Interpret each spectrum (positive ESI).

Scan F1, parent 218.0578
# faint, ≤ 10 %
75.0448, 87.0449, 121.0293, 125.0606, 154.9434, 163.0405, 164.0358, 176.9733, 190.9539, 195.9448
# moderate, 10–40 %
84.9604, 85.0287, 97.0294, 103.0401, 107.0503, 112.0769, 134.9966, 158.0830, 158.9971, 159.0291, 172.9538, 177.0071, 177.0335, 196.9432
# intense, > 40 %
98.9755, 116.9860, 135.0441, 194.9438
Fragments with one fitting formula: 85.0287 C4H5O2+. Formula: undetermined. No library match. RT 0.8 min.

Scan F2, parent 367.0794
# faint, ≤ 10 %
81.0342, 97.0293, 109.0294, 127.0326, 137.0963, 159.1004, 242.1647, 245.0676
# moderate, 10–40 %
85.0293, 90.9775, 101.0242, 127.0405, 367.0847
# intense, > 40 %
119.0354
Fragments with one fitting formula: 119.0354 C5H3N4+, 81.0342 C5H5O+. Formula: undetermined. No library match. RT 3.0 min.

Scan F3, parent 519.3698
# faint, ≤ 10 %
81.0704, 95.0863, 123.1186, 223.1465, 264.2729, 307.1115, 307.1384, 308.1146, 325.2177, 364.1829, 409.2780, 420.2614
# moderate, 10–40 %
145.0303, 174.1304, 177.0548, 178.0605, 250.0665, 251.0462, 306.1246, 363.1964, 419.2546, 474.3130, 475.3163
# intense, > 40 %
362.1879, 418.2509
Neutral losses: C2H7N to 474.3130. Fragments with one fitting formula: 95.0863 C7H11+. Formula: undetermined. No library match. RT 5.8 min.

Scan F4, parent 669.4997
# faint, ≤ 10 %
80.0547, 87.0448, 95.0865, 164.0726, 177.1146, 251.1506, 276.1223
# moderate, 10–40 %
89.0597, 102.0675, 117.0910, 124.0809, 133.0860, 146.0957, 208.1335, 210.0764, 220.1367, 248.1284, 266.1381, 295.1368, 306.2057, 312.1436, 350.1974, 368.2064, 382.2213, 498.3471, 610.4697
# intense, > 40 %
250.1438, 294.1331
Fragments with one fitting formula: 133.0860 C6H13O3+, 117.0910 C6H13O2+, 89.0597 C4H9O2+, 87.0448 C4H7O2+. Formula: undetermined. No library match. RT 6.1 min.

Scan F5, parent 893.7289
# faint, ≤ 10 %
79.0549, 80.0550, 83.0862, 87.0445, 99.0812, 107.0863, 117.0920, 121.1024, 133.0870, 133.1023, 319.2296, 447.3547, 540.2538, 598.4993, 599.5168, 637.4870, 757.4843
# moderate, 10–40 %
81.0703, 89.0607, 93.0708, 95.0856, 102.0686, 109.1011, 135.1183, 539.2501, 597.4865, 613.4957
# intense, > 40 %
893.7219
Fragments with one fitting formula: 109.1011 C8H13+, 107.0863 C8H11+, 99.0812 C6H11O+, 95.0856 C7H11+, 87.0445 C4H7O2+, 83.0862 C6H11+, 81.0703 C6H9+, 79.0549 C6H7+. Formula: undetermined. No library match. RT 6.7 min.

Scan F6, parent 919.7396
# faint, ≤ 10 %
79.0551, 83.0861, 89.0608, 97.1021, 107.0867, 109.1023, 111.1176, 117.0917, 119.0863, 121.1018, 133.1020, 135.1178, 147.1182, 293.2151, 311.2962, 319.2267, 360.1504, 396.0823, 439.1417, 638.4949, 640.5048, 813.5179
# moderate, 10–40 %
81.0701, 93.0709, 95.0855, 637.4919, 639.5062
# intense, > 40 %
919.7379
Fragments with one fitting formula: 133.1020 C10H13+, 121.1018 C9H13+, 119.0863 C9H11+, 117.0917 C6H13O2+, 111.1176 C8H15+, 95.0855 C7H11+, 83.0861 C6H11+, 81.0701 C6H9+. Formula: undetermined. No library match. RT 7.0 min.

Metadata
Organism or sample type: Zea mays with Bacillus subtilis
MS platform: Q-Exactive
Preparation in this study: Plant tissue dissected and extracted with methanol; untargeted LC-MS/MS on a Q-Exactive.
Extract: methanol
Treatment: Bacillus subtilis inoculation
Material: corn plant tissue
Data set: Corn-Bacillus Interaction V
Tags: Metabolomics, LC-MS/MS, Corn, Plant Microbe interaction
